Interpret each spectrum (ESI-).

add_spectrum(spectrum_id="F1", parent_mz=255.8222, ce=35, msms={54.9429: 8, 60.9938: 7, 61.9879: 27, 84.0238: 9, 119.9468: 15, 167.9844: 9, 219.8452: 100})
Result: Reads as inorganic or metal-containing ion. This scan alone may not settle the call. tR 339 s.

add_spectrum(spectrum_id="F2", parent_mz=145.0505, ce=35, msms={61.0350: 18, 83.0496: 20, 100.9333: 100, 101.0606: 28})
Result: Ion formula C6H9O4-; adduct and structure open. Much of the strong signal is not assigned to this ion. The spectrum may be mixed. tR 338 s.

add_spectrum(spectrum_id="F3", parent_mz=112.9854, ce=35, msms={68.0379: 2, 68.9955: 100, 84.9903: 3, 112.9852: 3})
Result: [M-H]- of C2HF3O2, probably Trifluoroacetic acid, O=C(O)C(F)(F)F. tR 340 s.
Peak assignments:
  112.9852 = precursor
  68.9955 = CF3- (loss of CO2)
Structure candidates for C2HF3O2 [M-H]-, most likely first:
  Trifluoroacetic acid, O=C(O)C(F)(F)F, p=0.77
  none of these, p=0.23

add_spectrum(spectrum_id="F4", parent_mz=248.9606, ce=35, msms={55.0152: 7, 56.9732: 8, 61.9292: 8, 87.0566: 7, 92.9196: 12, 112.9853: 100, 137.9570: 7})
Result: Reads as inorganic or metal-containing ion. tR 338 s.

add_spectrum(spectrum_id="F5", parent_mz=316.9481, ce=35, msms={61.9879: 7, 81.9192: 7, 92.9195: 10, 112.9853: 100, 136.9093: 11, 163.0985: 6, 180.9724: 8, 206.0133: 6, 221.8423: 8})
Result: Reads as inorganic or metal-containing ion. tR 337 s.

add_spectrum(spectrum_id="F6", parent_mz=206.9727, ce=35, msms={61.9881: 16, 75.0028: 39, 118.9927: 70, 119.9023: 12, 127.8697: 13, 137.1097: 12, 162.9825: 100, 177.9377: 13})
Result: Reads as inorganic or metal-containing ion. This scan alone may not settle the call. tR 339 s.

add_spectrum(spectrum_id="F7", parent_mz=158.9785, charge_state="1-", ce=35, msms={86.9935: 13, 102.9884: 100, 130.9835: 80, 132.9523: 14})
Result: Probably not a sample metabolite as such: magnesium adduct ion, MgC3H3O6-. tR 337 s.

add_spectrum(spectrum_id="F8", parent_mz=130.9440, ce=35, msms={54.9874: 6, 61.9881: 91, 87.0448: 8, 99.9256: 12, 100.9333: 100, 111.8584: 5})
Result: Reads as inorganic or metal-containing ion. The spectrum may be mixed. tR 339 s.

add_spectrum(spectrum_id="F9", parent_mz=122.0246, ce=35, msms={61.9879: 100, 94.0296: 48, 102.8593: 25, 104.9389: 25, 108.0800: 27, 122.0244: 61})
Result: Reads as inorganic or metal-containing ion. tR 338 s.

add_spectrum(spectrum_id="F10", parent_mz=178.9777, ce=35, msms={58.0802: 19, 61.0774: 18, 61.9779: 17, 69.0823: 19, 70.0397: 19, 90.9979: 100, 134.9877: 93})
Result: Neutral losses: CO2 to 134.9877. tR 337 s.

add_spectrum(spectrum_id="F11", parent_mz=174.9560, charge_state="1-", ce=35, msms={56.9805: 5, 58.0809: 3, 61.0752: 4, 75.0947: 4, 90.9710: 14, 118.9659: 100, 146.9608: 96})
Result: Probably not a sample metabolite as such: calcium adduct ion, CaC3H3O6-. tR 340 s.

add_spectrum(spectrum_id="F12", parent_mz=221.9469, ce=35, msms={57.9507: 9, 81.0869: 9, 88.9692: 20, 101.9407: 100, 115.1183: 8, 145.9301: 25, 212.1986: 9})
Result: Reads as inorganic or metal-containing ion. tR 337 s.

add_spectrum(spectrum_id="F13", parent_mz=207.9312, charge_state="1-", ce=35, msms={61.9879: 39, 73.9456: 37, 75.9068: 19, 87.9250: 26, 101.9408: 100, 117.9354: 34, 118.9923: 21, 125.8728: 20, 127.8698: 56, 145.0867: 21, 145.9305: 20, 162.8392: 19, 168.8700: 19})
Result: Reads as inorganic or metal-containing ion. tR 338 s.

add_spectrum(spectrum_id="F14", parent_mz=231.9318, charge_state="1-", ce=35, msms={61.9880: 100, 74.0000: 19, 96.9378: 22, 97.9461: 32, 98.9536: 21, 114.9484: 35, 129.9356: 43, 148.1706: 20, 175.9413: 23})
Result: Reads as inorganic or metal-containing ion. tR 337 s.

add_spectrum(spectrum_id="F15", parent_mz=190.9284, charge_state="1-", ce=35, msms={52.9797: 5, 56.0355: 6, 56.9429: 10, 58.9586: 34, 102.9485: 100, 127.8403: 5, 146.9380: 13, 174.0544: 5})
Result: Reads as inorganic or metal-containing ion. tR 337 s.

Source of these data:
Organism: Vibrio cholerae
Instrument: Thermo Fusion Orbitrap
Strain: N16961 background
Material: bacterial cells
Method: rp neg
Sample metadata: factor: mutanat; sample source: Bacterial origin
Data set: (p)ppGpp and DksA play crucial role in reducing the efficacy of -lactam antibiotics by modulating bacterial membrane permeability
